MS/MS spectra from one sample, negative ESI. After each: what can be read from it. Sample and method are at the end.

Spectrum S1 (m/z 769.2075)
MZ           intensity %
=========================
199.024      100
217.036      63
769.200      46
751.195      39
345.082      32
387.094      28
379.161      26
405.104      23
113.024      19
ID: Neutral losses: H2O to 751.195. Fragments with one fitting formula: 113.024 C5H5O3-. Possible markers: 113.024 (hexuronic acid or hexose fragment). No confident formula. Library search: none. Retention 217 s. CE 30.

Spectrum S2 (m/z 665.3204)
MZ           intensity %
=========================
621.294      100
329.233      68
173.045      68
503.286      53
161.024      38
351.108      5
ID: C34H49O13-; most likely C34H50O13 as [M-H]-. No structure assigned. Confidence 0.82. The spectrum may be mixed. Retention 270 s. CE 30.
Peak formulas, by exact mass: m/z 621.294 C32H45O12-; m/z 503.286 C25H43O10-; m/z 351.108 C17H19O8-; m/z 329.233 C18H33O5-; m/z 173.045 C7H9O5-; m/z 161.024 C9H5O3-

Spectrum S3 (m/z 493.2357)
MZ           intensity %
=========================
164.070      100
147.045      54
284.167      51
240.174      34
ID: C28H33N2O6-; most likely C28H34N2O6 as [M-H]-. No structure assigned. Confidence 0.88. Retention 287 s. CE 30.
Peak formulas, by exact mass: m/z 284.167 C18H22NO2-; m/z 147.045 C9H7O2-

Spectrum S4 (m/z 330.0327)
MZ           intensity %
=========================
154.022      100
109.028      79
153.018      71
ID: Tentative composition C12H13ClN3O4S-. Confidence 0.54. Retention 147 s. CE 30.
Peak formulas, by exact mass: m/z 153.018 C7H5O4-
Chance of each structure for C12H13N3O4S [M+Cl]-: Acetyl-sulfamethoxazole, CC(=O)Nc1ccc(S(=O)(=O)Nc2cc(C)on2)cc1, p=0.41; other, p=0.59

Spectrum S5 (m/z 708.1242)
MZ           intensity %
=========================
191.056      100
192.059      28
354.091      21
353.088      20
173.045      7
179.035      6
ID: Tentative composition C30H30NO17S-. Confidence 0.57. The spectrum may be mixed. Retention 186 s. CE 30.
Peak formulas, by exact mass: m/z 353.088 C16H17O9-; m/z 191.056 C7H11O6-; m/z 179.035 C9H7O4-; m/z 173.045 C7H9O5-

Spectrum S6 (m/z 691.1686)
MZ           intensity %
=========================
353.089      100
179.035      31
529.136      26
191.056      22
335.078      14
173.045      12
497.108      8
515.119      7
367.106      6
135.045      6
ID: C35H31O15-; most likely C35H32O15 as [M-H]-. No structure assigned. Class: Organooxygen compounds. Confidence 0.99. Retention 238 s. CE 30.
Peak formulas, by exact mass: m/z 529.136 C26H25O12-; m/z 515.119 C25H23O12-; m/z 497.108 C25H21O11-; m/z 335.078 C16H15O8-; m/z 191.056 C7H11O6-; m/z 179.035 C9H7O4-; m/z 173.045 C7H9O5-; m/z 135.045 C8H7O2-
Chance of each structure for C35H32O15 [M-H]-: COc1cc(C=CC(=O)OC2C(OC(=O)C=Cc3ccc(O)c(O)c3)CC(O)(C(=O)O)CC2OC(=O)C=Cc2ccc(O)c(O)c2)ccc1O, p=0.21; COC(=O)C1(O)CC(OC(=O)C=Cc2ccc(O)c(O)c2)C(OC(=O)C=Cc2ccc(O)c(O)c2)C(OC(=O)C=Cc2ccc(O)c(O)c2)C1, p=0.06; COc1cc(C=CC(=O)OC2CC(O)(C(=O)O)CC(OC(=O)C=Cc3ccc(O)c(O)c3)C2OC(=O)C=Cc2ccc(O)c(O)c2)ccc1O (in silico), p=0.06; other, p=0.67

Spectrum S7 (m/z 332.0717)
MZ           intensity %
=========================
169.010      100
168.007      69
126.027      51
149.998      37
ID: Ion formula C13H15O10-; adduct and structure open. What was isolated is the M+1 isotope of that ion. Retention 57 s. CE 30.

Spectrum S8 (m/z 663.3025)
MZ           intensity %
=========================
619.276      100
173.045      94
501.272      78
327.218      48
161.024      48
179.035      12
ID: C34H47O13-; most likely C34H48O13 as [M-H]-. No structure assigned. Confidence 0.73. The spectrum may be mixed. Retention 264 s. CE 30.
Peak formulas, by exact mass: m/z 619.276 C32H43O12-; m/z 501.272 C25H41O10-; m/z 327.218 C18H31O5-; m/z 179.035 C9H7O4-; m/z 173.045 C7H9O5-; m/z 161.024 C9H5O3-

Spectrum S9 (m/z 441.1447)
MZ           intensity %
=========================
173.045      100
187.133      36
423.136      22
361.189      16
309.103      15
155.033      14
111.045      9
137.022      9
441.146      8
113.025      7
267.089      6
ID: Fragments with one fitting formula: 113.025 C5H5O3-, 111.045 C6H7O2-. No confident formula. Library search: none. Retention 237 s. CE 30.

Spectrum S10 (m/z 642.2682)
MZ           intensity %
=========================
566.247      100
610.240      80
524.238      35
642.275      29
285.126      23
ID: Tentative composition C35H37N4O8-. What was isolated is the M+1 isotope of that ion. Retention 287 s. CE 30.

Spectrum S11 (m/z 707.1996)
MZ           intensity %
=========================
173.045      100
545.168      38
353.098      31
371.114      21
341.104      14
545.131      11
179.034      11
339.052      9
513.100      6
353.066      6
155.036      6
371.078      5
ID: Tentative composition C36H35O15-. Another ion of the same compound would help confirm this. Confidence 0.65. Retention 243 s. CE 30.
Peak formulas, by exact mass: m/z 545.168 C27H29O12-; m/z 545.131 C26H25O13-; m/z 371.114 C20H19O7-; m/z 371.078 C19H15O8-; m/z 353.066 C19H13O7-; m/z 339.052 C18H11O7-; m/z 173.045 C7H9O5-

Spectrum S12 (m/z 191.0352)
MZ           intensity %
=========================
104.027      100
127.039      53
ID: Tentative composition C10H7O4-. Possibly formed in the source. Confidence 0.74. The spectrum may be mixed. Retention 202 s. CE 30.
Peak formulas, by exact mass: m/z 104.027 C7H4O-•

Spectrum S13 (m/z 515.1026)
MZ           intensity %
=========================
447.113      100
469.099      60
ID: Tentative composition C19H24NaO15-. Another ion of the same compound would help confirm this. Confidence 0.75. Retention 100 s. CE 30.

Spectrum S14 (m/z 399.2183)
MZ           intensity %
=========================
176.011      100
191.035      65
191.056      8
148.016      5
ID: Tentative composition C24H31O5-. Confidence 0.84. The spectrum may be mixed. Retention 203 s. CE 30.
Peak formulas, by exact mass: m/z 191.035 C10H7O4-

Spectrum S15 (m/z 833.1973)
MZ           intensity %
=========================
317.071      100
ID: Tentative composition C34H41O24-. A better scan would help confirm this. Retention 242 s. CE 30.

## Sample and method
Sample origin: Ipomoea batatas
Instrument: Shimadzu LCMS-9030
Run details: material: leaves; extract: 80% methanol; method: reversed-phase C18, negative mode, Shimadzu LCMS-9030 qTOF; strain: Blesbok; chromatography: Reversed phase; Shim pack Velox C18 (100 x 2.1 mm, 2.7 um)
Project: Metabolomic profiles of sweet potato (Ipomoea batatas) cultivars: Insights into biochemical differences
